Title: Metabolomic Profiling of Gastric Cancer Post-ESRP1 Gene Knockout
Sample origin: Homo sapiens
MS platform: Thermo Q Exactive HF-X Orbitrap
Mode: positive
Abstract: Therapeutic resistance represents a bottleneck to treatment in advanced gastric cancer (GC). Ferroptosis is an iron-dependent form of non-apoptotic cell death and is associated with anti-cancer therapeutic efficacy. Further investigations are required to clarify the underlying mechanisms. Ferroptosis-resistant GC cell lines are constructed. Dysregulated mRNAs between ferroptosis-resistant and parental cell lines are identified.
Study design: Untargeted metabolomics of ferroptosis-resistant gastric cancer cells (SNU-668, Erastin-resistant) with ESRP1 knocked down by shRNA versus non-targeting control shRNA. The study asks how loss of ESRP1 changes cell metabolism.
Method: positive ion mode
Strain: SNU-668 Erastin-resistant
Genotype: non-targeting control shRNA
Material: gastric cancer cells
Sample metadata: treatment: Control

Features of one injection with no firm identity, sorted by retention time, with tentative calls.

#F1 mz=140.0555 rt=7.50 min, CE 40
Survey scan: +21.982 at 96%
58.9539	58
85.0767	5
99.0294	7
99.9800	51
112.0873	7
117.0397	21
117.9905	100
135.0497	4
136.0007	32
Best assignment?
Reads as magnesium adduct ion (MgC5H10NO2+).

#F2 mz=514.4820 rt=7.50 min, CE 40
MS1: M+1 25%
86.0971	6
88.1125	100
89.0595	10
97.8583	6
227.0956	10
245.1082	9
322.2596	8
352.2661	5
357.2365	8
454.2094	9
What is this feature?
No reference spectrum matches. Ranked ion formulas (unconfirmed): C31H64NO4+ 0.73. Fragments with one fitting formula: 89.0595 C4H9O2+, 88.1125 C5H14N+.

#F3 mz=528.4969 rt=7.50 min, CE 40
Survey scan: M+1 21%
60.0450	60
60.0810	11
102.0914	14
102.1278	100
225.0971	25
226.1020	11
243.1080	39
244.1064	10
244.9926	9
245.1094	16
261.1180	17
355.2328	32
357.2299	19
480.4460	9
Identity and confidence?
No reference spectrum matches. No confident formula. Fragments with one fitting formula: 102.1278 C6H16N+, 102.0914 C5H12NO+, 60.0810 C3H10N+, 60.0450 C2H6NO+.

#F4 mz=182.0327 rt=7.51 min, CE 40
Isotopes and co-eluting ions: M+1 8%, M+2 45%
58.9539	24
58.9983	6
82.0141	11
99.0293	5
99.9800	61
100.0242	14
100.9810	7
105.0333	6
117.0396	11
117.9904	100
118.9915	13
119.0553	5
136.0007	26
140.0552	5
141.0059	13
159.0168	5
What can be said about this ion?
Reads as magnesium adduct ion (MgC6H9N3Cl+).

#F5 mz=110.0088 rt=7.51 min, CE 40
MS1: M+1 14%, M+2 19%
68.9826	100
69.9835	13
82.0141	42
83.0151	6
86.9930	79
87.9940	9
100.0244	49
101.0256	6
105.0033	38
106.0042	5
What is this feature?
Reads as magnesium adduct ion (MgC3H4NO2+).

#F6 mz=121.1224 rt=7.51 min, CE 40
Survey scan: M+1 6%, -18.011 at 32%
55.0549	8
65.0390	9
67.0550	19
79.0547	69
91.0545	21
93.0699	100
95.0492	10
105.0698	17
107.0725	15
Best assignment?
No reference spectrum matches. No confident formula.

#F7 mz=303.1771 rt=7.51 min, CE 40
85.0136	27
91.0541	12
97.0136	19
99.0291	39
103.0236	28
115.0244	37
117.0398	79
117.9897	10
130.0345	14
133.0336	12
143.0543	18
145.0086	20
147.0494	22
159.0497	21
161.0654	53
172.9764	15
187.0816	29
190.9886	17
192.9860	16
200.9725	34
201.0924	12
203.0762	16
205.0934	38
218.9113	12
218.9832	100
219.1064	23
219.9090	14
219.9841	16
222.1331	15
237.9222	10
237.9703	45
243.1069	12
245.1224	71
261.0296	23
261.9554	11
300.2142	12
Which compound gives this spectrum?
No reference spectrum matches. No confident formula. Fragments with one fitting formula: 91.0541 C7H7+. The spectrum may be mixed.

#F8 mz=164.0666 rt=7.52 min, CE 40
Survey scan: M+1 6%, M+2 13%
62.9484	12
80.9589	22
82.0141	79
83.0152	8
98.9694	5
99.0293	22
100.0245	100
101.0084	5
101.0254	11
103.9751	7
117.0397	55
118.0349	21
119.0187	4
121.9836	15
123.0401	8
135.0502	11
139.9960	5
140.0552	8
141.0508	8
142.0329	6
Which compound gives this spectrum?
Reads as magnesium adduct ion (MgC6H10N3O+).

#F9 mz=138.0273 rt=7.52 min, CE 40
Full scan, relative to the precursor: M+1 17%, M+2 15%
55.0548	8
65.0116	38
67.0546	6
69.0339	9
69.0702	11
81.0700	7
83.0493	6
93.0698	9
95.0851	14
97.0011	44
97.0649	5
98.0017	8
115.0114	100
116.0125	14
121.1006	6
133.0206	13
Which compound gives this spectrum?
Reads as magnesium adduct ion (MgC4H6N2O2+).

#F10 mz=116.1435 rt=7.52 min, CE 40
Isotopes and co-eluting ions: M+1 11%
70.0655	9
74.0968	100	C4H12N+
75.1002	4
116.1433	79	precursor
What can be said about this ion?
Ion C7H18N+, likely [M+H]+ of C7H17N; structure open. Likely class: Organonitrogen compounds.
Structure candidates for C7H17N [M+H]+, most likely first: Butylisopropylamine, CCCCNC(C)C (17%); methanidyl(dipropyl)azanium, [CH2-][NH+](CCC)CCC (3%); not listed (80%)

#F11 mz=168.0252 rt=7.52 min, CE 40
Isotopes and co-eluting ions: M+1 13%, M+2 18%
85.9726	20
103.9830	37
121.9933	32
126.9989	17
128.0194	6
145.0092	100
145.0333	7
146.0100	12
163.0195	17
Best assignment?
Reads as magnesium adduct ion (MgC4H6N3O3+).

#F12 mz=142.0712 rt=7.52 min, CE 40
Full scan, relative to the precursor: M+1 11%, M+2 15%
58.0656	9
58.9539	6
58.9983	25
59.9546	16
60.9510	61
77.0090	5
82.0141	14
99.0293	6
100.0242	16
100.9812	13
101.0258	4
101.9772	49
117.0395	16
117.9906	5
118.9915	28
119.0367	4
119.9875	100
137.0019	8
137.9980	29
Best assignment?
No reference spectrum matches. No confident formula. Precursor loses C3H6 to 100.0242.

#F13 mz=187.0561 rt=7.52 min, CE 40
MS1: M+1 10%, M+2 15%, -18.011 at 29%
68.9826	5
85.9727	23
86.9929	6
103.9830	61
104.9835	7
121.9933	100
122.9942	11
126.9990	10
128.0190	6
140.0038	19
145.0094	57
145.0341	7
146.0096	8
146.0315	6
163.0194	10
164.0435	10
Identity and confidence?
Reads as magnesium adduct ion (MgC5H11N2O4+).

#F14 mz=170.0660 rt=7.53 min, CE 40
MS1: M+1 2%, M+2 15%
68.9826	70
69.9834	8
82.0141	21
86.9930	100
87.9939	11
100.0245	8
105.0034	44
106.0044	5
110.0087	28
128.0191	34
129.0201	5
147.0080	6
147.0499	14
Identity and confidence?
Reads as magnesium adduct ion (MgC6H12NO3+).

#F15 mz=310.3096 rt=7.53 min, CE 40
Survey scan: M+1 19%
55.0548	22	C4H7+
57.0704	23	C4H9+
67.0549	7	C5H7+
68.9826	18
69.0703	34	C5H9+
71.0858	11	C5H11+
81.0702	14	C6H9+
83.0859	26	C6H11+
85.1015	5	C6H13+
86.9931	22
93.0699	6	C7H9+
95.0856	11	C7H11+
97.0650	7	C6H9O+
97.1014	19	C7H13+
100.0758	7	C5H10NO+
105.0037	10
107.0856	7	C8H11+
109.1008	6	C8H13+
111.1165	8	C8H15+
114.0911	6	C6H12NO+
121.1008	7	C9H13+
135.1166	10	C10H15+
147.0499	7
149.1318	8	C11H17+
193.0468	6
208.9537	8
210.9514	6
225.9441	42
226.9453	11
243.9541	8
267.9915	35
268.9937	10
275.2723	17
286.0022	6
293.2828	21
310.3093	100	precursor
Best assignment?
Ion formula probably C20H40NO+.

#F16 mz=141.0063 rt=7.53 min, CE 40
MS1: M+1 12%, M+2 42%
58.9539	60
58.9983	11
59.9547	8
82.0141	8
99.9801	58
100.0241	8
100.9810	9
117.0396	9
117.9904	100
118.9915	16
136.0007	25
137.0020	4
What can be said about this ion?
Reads as magnesium adduct ion (MgC4H6N2Cl+).
